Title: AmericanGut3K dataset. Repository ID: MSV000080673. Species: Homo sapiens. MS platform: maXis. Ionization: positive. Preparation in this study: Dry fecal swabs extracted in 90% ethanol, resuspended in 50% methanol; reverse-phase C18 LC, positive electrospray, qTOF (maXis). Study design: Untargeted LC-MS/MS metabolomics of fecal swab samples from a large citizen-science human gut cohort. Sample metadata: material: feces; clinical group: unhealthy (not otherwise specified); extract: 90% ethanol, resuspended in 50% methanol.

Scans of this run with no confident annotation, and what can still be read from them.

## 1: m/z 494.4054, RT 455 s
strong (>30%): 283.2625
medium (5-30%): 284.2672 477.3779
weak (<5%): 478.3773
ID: Composition C26H56NO7+; not identified further. Some main peaks are unassigned, so the spectrum may be mixed.

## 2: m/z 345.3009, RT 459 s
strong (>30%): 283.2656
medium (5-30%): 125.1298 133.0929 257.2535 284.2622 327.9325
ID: Composition C20H41O4+; not identified further. This scan alone may not settle the call.

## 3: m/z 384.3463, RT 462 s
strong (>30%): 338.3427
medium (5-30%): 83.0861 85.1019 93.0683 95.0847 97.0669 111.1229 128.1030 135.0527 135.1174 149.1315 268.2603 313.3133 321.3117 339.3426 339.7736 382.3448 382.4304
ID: C23H46NO3+; most likely C23H45NO3 as [M+H]+. No structure assigned. Confidence 0.77.
Peak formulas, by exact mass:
338.3427: C22H44NO+ (loss of CH2O2)
321.3117: C22H41O+ (loss of CH5NO2)
268.2603: C17H34NO+
149.1315: C11H17+
135.1174: C10H15+
95.0847: C7H11+
93.0683: C7H9+
85.1019: C6H13+
83.0861: C6H11+

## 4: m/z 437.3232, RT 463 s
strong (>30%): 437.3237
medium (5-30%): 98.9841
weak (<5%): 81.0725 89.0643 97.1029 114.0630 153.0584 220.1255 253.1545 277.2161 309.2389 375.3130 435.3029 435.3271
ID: Best ion formula, uncertain: C24H46NaO5+. Another ion of the same compound would help confirm this. Confidence 0.71.

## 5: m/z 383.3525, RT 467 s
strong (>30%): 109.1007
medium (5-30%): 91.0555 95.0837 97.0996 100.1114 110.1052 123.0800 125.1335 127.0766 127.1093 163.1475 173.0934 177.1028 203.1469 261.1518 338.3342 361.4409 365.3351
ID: C24H47O3+; most likely C24H46O3 as [M+H]+. No structure assigned. Confidence 0.75.
Peak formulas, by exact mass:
163.1475: C12H19+
123.0800: C8H11O+
109.1007: C8H13+
97.0996: C7H13+

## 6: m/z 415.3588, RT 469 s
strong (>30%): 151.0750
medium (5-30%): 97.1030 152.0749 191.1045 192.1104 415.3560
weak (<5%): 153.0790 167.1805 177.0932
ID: Best ion formula, uncertain: C28H47O2+. Confidence 0.87.
Peak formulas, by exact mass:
415.3560: C28H47O2+ precursor
191.1045: C12H15O2+
151.0750: C9H11O2+
Possible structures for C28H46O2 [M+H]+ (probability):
CC(C)=CCCC(C)CCCC(C)CCCC1(C)CCc2cc(O)c(C)c(C)c2O1 28%
CC(C)=CCCC(C)CCCC(C)CCCC1(C)CCc2c(C)c(O)cc(C)c2O1 13%
something else 59%

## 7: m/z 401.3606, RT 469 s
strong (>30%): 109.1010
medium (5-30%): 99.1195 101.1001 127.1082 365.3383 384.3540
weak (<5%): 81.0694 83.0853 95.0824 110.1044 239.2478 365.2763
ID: Best ion formula, uncertain: C24H49O4+. Another ion of the same compound would help confirm this. Confidence 0.89.
Peak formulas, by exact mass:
365.3383: C24H45O2+ (loss of 2 H2O)
109.1010: C8H13+
83.0853: C6H11+
81.0694: C6H9+

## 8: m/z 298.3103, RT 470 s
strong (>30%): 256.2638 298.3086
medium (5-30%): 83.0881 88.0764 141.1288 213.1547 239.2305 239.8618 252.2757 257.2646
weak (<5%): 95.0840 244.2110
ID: C19H40NO+; most likely C19H39NO as [M+H]+. No structure assigned. This scan alone may not settle the call. Confidence 0.87.
Peak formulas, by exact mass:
298.3086: C19H40NO+ precursor
256.2638: C16H34NO+ (loss of C3H6)
95.0840: C7H11+
88.0764: C4H10NO+
Possible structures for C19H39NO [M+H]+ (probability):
Hexadecanoic acid propylamide, CCCCCCCCCCCCCCCC(=O)NCCC 9%
Palmitoylisopropylamide, CCCCCCCCCCCCCCCC(=O)NC(C)C 4%
something else 87%

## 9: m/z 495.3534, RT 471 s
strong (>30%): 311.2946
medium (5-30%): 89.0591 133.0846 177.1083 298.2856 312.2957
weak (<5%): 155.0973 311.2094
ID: Best ion formula, uncertain: C24H52N2O6P+. This scan alone may not settle the call. Confidence 0.70.
Peak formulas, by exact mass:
311.2946: C20H39O2+
311.2094: C13H32N2O4P+

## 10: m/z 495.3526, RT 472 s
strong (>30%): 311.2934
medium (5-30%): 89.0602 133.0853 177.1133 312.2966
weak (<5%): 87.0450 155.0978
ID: Best ion formula, uncertain: C24H52N2O6P+. This scan alone may not settle the call. Confidence 0.69.
Peak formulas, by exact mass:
311.2934: C20H39O2+

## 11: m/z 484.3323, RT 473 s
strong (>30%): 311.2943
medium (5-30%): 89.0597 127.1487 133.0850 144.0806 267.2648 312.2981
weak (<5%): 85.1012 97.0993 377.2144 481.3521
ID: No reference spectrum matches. No confident formula. Low-mass fragments fit 144.0806 C10H10N+, 127.1487 C9H19+, 89.0597 C4H9O2+.

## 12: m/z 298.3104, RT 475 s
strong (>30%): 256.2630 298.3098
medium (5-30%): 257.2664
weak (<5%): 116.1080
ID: [M+H]+ of C19H39NO; a weak lead is N-ethylheptadecanamide, CCCCCCCCCCCCCCCCC(=O)NCC or something close to it. This scan alone may not settle the call. Confidence 0.50.
Peak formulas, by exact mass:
298.3098: C19H40NO+ precursor
256.2630: C16H34NO+ (loss of C3H6)

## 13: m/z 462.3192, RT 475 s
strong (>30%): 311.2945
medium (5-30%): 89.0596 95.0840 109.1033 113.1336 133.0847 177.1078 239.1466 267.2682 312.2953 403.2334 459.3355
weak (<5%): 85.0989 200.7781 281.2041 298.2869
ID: Best ion formula, uncertain: C27H44NO5+. This scan alone may not settle the call. Confidence 0.81.
Peak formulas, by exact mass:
311.2945: C20H39O2+
267.2682: C18H35O+
95.0840: C7H11+
Possible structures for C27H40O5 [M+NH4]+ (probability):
CC1CCC2(OC1)OC1CC3C4CCC5CC(O)CCC5(C)C4C(=O)C(=O)C3(C)C1C2C 10%
CC1COC2(OC3CC4C5CCC6CC(O)CCC6(C)C5CC(=O)C4(C)C3C2C)C(=O)C1 7%
Nummularogenin, CC1CCC2(OC1)OC1CC3C4CCC5CC(O)C(=O)CC5(C)C4CC(=O)C3(C)C1C2C 6%
something else 77%

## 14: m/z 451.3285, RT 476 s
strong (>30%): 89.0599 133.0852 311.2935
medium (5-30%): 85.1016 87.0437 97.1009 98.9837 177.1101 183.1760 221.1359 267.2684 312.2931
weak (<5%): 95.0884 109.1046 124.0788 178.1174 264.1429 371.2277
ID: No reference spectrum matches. Formula candidates: C23H47O8+, score 0.16. Low-mass fragments fit 97.1009 C7H13+, 89.0599 C4H9O2+, 87.0437 C4H7O2+, 85.1016 C6H13+. Commonly read as 89.0599 (polyethylene glycol unit), though other structures fit.

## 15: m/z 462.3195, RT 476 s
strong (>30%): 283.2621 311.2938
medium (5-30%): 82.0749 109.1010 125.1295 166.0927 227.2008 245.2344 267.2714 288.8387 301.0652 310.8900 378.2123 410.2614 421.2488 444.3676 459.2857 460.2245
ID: Best ion formula, uncertain: C27H44NO5+. Confidence 0.55.
Peak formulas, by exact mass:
311.2938: C20H39O2+
283.2621: C18H35O2+
227.2008: C14H27O2+
109.1010: C8H13+
Possible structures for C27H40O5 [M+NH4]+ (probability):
CC1CCC2(OC1)OC1CC3C4CCC5CC(O)CCC5(C)C4C(=O)C(=O)C3(C)C1C2C 14%
CC1COC2(OC3CC4C5CCC6CC(O)CCC6(C)C5CC(=O)C4(C)C3C2C)C(=O)C1 6%
Kammogenin, CC1CCC2(OC1)OC1CC3C4CC=C5CC(O)C(O)CC5(C)C4CC(=O)C3(C)C1C2C 4%
Nummularogenin, CC1CCC2(OC1)OC1CC3C4CCC5CC(O)C(=O)CC5(C)C4CC(=O)C3(C)C1C2C 3%
something else 73%

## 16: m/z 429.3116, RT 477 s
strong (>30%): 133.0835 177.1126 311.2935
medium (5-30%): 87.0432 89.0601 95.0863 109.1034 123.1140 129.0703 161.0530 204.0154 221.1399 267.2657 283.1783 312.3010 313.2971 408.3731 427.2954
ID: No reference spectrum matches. No confident formula. Low-mass fragments fit 129.0703 C10H9+, 95.0863 C7H11+, 89.0601 C4H9O2+, 87.0432 C4H7O2+. Commonly read as 89.0601 (polyethylene glycol unit), though other structures fit.

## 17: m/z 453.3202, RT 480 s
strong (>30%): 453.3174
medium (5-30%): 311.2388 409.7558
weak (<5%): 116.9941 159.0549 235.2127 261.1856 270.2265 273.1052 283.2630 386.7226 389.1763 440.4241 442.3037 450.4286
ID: Best ion formula, uncertain: C26H45O6+. This scan alone may not settle the call.

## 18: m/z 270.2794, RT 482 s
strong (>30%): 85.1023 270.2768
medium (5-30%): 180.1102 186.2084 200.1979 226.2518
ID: Best ion formula, uncertain: C17H36NO+. This scan alone may not settle the call.

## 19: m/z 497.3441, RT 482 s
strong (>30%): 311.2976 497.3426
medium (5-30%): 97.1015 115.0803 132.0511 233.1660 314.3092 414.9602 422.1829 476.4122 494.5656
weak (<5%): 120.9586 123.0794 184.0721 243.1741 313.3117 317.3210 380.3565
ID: Best ion formula, uncertain: C26H50NaO7+. Another ion of the same compound would help confirm this.

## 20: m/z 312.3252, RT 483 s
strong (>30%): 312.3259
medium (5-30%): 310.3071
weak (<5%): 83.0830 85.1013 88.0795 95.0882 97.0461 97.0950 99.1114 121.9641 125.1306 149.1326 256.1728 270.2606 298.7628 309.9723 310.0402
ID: Best ion formula, uncertain: C20H42NO+.

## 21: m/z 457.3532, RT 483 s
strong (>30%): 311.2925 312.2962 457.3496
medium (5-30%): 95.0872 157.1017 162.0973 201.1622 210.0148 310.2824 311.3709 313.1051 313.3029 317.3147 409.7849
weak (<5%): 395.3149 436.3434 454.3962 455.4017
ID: Best ion formula, uncertain: C26H49O6+. Confidence 0.54.
Peak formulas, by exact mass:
457.3496: C26H49O6+ precursor
395.3149: C24H43O4+ (loss of C2H6O2)
311.2925: C20H39O2+
201.1622: C15H21+
157.1017: C12H13+
Possible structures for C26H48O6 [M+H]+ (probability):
6-(2-octadecanoyloxyethoxy)-6-oxohexanoic acid, CCCCCCCCCCCCCCCCCC(=O)OCCOC(=O)CCCCC(=O)O 45%
something else 55%

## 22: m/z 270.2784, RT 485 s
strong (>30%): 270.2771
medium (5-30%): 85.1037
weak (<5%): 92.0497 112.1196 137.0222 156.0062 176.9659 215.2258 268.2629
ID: Composition C17H36NO+; not identified further. This scan alone may not settle the call.

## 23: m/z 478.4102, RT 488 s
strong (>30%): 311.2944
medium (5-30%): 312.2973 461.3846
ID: Composition C26H56NO6+; not identified further. Some main peaks are unassigned, so the spectrum may be mixed.

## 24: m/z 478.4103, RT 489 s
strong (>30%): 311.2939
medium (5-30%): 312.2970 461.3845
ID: Composition C26H56NO6+; not identified further. Some main peaks are unassigned, so the spectrum may be mixed.

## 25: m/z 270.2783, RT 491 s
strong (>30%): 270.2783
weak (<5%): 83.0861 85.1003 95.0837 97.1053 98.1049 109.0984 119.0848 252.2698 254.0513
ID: Composition C17H36NO+; not identified further.
